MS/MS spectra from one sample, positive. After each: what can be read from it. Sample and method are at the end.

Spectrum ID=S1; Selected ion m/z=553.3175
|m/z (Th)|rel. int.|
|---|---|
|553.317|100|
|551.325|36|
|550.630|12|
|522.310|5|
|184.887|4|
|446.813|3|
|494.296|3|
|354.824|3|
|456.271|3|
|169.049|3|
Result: Best ion formula, uncertain: C28H50KO8+. Another ion of the same compound would help confirm this. tR 842 s.

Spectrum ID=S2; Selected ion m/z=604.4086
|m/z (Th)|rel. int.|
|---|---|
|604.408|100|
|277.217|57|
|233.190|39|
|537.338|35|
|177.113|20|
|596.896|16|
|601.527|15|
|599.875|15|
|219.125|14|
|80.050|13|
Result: Fragments with one fitting formula: 80.050 C5H6N+. Formula: undetermined. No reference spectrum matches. tR 835 s.

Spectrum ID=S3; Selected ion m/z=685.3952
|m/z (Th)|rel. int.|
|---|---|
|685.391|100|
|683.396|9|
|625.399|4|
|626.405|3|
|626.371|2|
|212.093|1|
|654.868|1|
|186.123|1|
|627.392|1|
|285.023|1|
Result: The ion is C34H62KO11+. Another ion of the same compound would help confirm this. tR 840 s.

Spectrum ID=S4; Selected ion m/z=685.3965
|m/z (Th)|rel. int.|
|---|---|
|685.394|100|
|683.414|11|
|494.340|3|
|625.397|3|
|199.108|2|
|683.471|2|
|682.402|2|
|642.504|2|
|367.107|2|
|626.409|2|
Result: Best ion formula, uncertain: C34H62KO11+. Another ion of the same compound would help confirm this. tR 841 s.

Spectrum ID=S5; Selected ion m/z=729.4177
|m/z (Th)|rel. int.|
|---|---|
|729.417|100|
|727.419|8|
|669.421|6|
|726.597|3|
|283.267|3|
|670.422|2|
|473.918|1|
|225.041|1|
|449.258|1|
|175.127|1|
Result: The ion is C36H66KO12+. Another ion of the same compound would help confirm this. tR 832 s.

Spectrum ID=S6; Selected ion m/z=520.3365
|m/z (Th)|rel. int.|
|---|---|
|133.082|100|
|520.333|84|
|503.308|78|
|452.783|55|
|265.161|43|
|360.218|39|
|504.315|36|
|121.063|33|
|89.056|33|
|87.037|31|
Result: Best ion formula, uncertain: C22H50NO12+. A better scan would help confirm this. Much of the strong signal is not assigned to this ion. tR 833 s.

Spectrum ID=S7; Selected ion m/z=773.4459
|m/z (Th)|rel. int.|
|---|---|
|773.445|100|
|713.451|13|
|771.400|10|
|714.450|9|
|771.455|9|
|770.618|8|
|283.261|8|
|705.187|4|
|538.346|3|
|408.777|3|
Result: Best ion formula, uncertain: C41H66NaO12+. A better scan would help confirm this. tR 828 s.

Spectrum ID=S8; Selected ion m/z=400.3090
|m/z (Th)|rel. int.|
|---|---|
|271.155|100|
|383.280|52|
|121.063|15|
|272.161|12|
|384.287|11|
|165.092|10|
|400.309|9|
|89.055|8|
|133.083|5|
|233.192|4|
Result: [M+NH4]+ of C22H38O5; best candidate, uncertain: Triton X-45(n=4), CC(C)(C)CC(C)(C)c1ccc(OCCOCCOCCOCCO)cc1. Likely class: Benzene and substituted derivatives. Confidence 0.67. tR 842 s.
Annotated peaks: 383.280 = C22H39O5+ (loss of NH3); 271.155 = C14H23O5+ (loss of C8H19N); 165.092 = C10H13O2+
Possible structures for C22H38O5 [M+NH4]+ (probability): 0.67 Triton X-45(n=4), CC(C)(C)CC(C)(C)c1ccc(OCCOCCOCCOCCO)cc1; 0.03 CCCCCC(C)(C)c1ccc(OCCOCCOCCOCCO)cc1; 0.30 something else

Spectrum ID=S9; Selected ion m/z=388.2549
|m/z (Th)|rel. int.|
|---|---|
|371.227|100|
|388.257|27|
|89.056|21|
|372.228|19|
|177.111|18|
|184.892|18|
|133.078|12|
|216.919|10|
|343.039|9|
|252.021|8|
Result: [M+NH4]+ of C16H34O9, probably Octaethylene glycol, OCCOCCOCCOCCOCCOCCOCCOCCO. Likely class: Organooxygen compounds. A better scan would help confirm this. Confidence 0.85. tR 834 s.
Annotated peaks: 388.257 = C16H38NO9+ precursor; 371.227 = C16H35O9+ (loss of NH3); 177.111 = C8H17O4+ (*CCOCCOCCOCCO)
Possible structures for C16H34O9 [M+NH4]+ (probability): 0.85 Octaethylene glycol, OCCOCCOCCOCCOCCOCCOCCOCCO; 0.15 something else

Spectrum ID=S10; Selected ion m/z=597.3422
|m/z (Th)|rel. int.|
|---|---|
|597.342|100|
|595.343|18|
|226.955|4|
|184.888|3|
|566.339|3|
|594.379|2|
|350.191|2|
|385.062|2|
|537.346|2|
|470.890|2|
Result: The ion is C30H54KO9+. Another ion of the same compound would help confirm this. tR 839 s.

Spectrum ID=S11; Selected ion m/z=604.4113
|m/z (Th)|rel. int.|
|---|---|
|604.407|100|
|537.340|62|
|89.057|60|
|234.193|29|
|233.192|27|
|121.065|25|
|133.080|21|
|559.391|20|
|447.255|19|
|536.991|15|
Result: Mass differences fit CH3NO to 559.391. Formula: undetermined. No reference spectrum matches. tR 843 s.

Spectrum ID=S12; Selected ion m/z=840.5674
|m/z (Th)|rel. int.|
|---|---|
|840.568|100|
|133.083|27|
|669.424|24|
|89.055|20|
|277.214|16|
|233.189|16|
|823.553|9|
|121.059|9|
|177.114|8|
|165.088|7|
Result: Best ion formula, uncertain: C42H82NO15+. tR 830 s.

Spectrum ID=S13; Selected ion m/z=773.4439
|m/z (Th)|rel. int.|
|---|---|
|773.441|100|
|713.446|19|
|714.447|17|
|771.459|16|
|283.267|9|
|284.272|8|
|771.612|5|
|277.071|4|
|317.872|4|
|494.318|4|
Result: The ion is C38H70KO13+. Another ion of the same compound would help confirm this. tR 827 s.

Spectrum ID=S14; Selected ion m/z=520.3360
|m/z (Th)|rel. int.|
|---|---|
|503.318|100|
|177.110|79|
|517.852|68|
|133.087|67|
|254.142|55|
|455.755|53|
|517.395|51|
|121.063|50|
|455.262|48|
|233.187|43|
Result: Best ion formula, uncertain: C22H50NO12+. A better scan would help confirm this. Much of the strong signal is not assigned to this ion. tR 842 s.

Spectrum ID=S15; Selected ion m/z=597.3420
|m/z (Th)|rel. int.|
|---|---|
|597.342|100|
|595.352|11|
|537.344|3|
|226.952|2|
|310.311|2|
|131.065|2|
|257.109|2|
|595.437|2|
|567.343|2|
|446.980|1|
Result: The ion is C30H54KO9+. Another ion of the same compound would help confirm this. tR 838 s.

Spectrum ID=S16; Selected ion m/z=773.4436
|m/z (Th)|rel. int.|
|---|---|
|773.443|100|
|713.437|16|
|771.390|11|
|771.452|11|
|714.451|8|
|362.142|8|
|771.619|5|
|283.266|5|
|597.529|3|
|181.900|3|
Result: Best ion formula, uncertain: C41H66NaO12+. tR 833 s.

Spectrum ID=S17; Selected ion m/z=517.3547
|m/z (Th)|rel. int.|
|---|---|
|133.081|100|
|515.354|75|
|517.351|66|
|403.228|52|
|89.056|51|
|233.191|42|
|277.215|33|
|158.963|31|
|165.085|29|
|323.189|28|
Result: Best ion formula, uncertain: C28H51O8+. What was isolated is the M+2 isotope of that ion. tR 829 s.

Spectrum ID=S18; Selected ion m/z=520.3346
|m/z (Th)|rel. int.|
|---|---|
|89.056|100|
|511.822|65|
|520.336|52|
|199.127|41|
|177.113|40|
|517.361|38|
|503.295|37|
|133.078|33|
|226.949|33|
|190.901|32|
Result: Best ion formula, uncertain: C22H50NO12+. A better scan would help confirm this. Much of the strong signal is not assigned to this ion. tR 832 s.

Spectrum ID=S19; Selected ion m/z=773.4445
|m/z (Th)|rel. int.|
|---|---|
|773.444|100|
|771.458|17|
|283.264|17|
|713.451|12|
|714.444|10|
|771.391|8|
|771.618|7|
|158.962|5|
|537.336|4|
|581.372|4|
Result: Best ion formula, uncertain: C41H66NaO12+. A better scan would help confirm this. tR 832 s.

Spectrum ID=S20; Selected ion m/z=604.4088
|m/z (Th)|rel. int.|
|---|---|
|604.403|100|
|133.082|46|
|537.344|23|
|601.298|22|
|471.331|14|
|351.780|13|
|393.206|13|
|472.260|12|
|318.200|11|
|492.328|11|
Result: Best ion formula, uncertain: C28H62NO10S+. The call may need more than this one scan. tR 833 s.

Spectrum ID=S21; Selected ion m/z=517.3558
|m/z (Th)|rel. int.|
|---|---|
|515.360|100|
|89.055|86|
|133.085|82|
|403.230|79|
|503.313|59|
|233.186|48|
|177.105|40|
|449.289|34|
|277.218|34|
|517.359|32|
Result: Best ion formula, uncertain: C28H51O8+. What was isolated is the M+2 isotope of that ion. tR 832 s.

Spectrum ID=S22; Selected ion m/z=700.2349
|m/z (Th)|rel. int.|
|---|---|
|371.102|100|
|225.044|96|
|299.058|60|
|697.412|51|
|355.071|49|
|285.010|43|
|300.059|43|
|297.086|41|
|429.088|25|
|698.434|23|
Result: Reads as siloxane background ion. A better scan would help confirm this. Confidence 0.93. tR 830 s.

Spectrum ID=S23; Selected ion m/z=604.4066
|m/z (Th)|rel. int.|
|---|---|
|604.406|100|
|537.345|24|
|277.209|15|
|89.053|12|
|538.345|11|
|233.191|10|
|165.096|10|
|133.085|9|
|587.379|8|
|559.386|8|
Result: Mass differences fit NH3 to 587.379, CH3NO to 559.386. Formula: undetermined. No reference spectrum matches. tR 838 s.

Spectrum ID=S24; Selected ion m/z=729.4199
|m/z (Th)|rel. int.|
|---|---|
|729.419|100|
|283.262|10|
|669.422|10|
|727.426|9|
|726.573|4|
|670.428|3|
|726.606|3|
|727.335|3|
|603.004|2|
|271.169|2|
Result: The ion is C36H66KO12+. Another ion of the same compound would help confirm this. tR 830 s.

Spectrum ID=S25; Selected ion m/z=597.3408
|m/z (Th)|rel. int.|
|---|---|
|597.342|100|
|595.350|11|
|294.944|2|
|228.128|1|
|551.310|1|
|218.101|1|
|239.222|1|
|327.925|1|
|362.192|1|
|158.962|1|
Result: The ion is C30H54KO9+. Another ion of the same compound would help confirm this. tR 836 s.

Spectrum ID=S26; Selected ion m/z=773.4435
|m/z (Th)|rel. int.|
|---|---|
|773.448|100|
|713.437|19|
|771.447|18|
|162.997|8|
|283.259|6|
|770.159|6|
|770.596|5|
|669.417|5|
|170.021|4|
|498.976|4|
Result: Best ion formula, uncertain: C41H66NaO12+. A better scan would help confirm this. tR 831 s.

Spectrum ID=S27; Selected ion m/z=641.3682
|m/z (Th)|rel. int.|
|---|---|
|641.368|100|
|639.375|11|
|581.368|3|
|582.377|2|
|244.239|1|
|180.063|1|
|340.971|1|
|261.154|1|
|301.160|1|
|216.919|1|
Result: The ion is C32H58KO10+. Another ion of the same compound would help confirm this. tR 839 s.

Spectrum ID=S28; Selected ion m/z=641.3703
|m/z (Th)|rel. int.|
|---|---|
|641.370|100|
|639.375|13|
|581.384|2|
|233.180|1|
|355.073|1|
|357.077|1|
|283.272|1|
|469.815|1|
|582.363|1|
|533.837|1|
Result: The ion is C32H58KO10+. Another ion of the same compound would help confirm this. tR 841 s.

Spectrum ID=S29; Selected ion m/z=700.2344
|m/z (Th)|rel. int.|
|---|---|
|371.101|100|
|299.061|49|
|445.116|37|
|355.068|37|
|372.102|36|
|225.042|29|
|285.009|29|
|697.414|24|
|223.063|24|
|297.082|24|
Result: Reads as siloxane background ion. A better scan would help confirm this. Confidence 0.93. tR 829 s.

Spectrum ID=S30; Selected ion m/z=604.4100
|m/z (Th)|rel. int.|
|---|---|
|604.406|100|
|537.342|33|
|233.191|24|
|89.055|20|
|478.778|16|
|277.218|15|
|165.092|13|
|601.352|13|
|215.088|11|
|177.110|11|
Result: Best ion formula, uncertain: C28H62NO10S+. The call may need more than this one scan. tR 841 s.

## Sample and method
Sample origin: Citrus sinensis
Mass spectrometer: maXis 4G
Material: leaf
Extract: ethanol (100%)
Dataset: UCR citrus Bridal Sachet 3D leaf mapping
